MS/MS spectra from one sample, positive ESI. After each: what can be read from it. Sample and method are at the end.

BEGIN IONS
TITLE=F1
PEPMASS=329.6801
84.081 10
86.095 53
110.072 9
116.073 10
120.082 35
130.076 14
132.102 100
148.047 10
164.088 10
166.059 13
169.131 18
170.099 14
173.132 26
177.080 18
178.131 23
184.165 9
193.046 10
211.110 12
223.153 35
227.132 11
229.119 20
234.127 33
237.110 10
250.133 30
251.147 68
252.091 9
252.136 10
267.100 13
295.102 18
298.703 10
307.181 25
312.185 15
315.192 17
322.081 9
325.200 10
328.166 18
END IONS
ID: Fragments with one fitting formula: 86.095 C5H12N+, 84.081 C5H10N+. Possible markers: 86.095 (leucine or isoleucine immonium). RT = 3.2 min

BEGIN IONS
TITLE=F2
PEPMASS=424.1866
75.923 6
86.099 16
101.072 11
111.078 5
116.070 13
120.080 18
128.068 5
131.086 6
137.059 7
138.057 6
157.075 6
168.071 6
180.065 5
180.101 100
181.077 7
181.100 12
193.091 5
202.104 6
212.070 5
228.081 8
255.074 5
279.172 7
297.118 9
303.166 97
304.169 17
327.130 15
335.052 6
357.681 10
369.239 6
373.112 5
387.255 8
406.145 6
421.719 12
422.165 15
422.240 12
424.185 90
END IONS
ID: Tentative formulas, best first: C23H26N3O5+ (68% of fragment height). Fragments with one fitting formula: 116.070 C5H10NO2+. RT = 3.2 min

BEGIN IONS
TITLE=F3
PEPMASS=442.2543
86.098 32 C5H12N+
110.072 7 C5H8N3+
116.071 53 C5H10NO2+
120.081 14 C8H10N+
126.021 5
133.102 5 C10H13+
136.080 9
169.129 14
194.047 5
200.126 61 C10H18NO3+
202.056 7
211.144 5 C11H19N2O2+
215.136 84 C10H19N2O3+
223.093 5 C7H15N2O6+
228.121 84 C11H18NO4+
229.150 25
235.120 6
269.068 6
294.153 7 C12H24NO7+
296.185 5 C16H26NO4+
297.194 6 C19H25N2O+
310.153 5 C18H20N3O2+
321.173 5
323.154 6
326.219 5 C20H28N3O+
326.246 8
327.148 5
327.191 100 C16H27N2O5+
328.190 20 C20H26NO3+
404.184 7
426.226 5
428.199 14
439.287 8
439.788 5
440.185 21
440.250 16
END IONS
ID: [M+H]+ of C21H35N3O7; a weak lead is COC(=O)CCC(=O)NC(CC(C)C)C(=O)NC(C(=O)N1CCCC1C(=O)O)C(C)C or something close to it. Class: Carboxylic acids and derivatives. RT = 3.2 min.
Structure candidates for C21H35N3O7 [M+H]+, most likely first: COC(=O)CCC(=O)NC(CC(C)C)C(=O)NC(C(=O)N1CCCC1C(=O)O)C(C)C 11% | CC(C)CC(NC(=O)CCCC(=O)O)C(=O)NC(C(=O)N1CCCC1C(=O)O)C(C)C (in silico) 3% | none of these 86%

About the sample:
Organism or sample type: Mus musculus
Acquired on: maXis
Preparation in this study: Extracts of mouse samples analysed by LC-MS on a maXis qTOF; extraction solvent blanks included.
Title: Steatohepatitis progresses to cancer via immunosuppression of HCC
